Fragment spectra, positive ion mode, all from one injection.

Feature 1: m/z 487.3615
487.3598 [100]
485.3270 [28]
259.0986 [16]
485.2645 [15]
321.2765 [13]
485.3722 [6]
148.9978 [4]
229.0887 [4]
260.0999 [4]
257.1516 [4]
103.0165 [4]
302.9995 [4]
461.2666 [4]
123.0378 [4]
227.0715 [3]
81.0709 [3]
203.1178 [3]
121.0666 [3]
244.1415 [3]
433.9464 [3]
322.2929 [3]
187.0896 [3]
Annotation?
No formula scored well. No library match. Retention 515 s.

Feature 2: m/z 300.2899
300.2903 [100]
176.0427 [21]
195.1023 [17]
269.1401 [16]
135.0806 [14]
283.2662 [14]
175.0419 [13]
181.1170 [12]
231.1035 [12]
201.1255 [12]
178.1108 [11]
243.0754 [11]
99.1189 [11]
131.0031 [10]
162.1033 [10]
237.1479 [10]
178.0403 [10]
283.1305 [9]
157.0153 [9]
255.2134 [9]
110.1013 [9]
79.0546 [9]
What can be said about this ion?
Best ion formula, uncertain: C18H38NO2+. Retention 515 s.

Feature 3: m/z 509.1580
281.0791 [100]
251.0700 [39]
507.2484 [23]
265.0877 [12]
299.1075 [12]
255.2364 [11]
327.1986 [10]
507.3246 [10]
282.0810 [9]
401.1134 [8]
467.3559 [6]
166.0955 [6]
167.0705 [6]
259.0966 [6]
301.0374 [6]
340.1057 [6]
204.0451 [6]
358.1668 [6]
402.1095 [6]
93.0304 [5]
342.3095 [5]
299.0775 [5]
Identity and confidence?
Best ion formula, uncertain: C26H30KO8+. This scan alone may not settle the call. Retention 512 s.
Peaks:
167.0705: C9H11O3+
251.0700: C16H11O3+
259.0966: C15H15O4+
281.0791: C12H18KO5+

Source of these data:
Organism or sample type: Citrus sinensis
Acquired on: maXis 4G
Preparation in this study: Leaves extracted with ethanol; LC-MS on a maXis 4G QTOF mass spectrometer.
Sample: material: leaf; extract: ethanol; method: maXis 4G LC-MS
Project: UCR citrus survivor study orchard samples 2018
Keywords: citrus, greening, HLB, leaf, orchard, florida
